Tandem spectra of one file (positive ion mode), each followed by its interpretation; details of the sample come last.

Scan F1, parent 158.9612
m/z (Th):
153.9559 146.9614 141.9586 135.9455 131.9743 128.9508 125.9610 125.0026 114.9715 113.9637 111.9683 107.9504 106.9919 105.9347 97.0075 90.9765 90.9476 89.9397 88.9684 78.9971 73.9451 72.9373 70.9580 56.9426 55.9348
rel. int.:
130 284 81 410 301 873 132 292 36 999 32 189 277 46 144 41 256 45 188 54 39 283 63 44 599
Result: Reads as inorganic or metal-containing ion. Estimated probability 0.80. It comes off at 9.9 min.

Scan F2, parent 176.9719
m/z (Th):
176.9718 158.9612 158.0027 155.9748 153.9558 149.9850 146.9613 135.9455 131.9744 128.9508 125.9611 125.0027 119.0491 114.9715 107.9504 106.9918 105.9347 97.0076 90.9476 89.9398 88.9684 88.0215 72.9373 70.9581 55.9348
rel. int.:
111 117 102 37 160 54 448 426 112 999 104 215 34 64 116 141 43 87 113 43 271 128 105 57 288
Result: Reads as inorganic or metal-containing ion. Estimated probability 0.80. It comes off at 9.9 min.

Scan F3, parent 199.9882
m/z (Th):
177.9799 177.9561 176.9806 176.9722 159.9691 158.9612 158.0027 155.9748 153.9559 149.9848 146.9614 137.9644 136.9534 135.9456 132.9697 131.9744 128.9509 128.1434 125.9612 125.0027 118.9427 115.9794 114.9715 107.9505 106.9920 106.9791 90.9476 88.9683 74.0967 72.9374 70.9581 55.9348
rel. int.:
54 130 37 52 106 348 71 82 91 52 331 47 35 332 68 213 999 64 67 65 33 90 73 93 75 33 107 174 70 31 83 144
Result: Reads as inorganic or metal-containing ion. Estimated probability 0.80. It comes off at 10.0 min.

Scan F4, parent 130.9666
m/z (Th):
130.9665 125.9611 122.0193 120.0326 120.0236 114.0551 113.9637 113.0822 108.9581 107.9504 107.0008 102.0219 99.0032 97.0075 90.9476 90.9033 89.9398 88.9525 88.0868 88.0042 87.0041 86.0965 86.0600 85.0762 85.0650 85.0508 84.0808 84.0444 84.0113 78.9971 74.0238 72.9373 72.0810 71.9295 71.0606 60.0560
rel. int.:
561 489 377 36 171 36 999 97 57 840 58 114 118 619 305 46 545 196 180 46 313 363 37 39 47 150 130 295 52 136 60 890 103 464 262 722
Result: Likely iron adduct ion: FeC2H5NO2+. Estimated probability 0.97. It comes off at 10.0 min.

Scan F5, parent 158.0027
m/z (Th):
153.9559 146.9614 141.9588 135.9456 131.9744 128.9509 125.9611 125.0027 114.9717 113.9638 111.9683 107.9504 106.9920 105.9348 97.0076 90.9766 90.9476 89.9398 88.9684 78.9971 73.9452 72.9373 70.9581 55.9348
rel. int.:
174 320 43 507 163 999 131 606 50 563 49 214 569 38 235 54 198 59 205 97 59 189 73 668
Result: Reads as inorganic or metal-containing ion. Estimated probability 0.80. It comes off at 9.8 min.

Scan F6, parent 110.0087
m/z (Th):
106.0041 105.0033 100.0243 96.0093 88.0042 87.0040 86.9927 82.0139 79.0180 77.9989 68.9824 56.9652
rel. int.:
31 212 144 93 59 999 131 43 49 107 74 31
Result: Likely magnesium adduct ion: MgC3H4NO2+. Estimated probability 0.94. It comes off at 9.9 min.

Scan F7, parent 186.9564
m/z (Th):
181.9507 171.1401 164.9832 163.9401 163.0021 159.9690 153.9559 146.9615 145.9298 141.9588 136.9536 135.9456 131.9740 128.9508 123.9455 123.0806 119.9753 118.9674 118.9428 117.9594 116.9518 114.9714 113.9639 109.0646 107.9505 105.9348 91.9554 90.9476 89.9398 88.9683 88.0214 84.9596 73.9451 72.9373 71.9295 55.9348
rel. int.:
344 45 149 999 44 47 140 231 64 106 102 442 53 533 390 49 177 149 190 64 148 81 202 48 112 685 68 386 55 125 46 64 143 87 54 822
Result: Reads as inorganic or metal-containing ion. Estimated probability 0.80. It comes off at 9.8 min.

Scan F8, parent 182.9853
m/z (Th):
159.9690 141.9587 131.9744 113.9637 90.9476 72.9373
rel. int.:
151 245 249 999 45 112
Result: Reads as inorganic or metal-containing ion. Estimated probability 0.80. It comes off at 9.9 min.

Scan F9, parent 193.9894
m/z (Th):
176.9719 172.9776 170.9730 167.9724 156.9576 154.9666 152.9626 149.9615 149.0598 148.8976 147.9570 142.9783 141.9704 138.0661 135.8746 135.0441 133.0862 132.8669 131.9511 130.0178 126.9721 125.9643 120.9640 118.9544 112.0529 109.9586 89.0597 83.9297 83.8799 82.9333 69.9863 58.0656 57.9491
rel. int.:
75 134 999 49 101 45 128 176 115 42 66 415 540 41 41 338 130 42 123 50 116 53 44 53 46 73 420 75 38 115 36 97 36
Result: Reads as inorganic or metal-containing ion. Estimated probability 0.80. It comes off at 9.8 min.

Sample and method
Organism or sample type: Homo sapiens
Instrument: Q Exactive
Method: positive mode, Q Exactive
Material: stool
Clinical group: schizophrenia
Data set: Schizophrenia and aging study
Keywords: Metabolomics, Stool, LC/MS
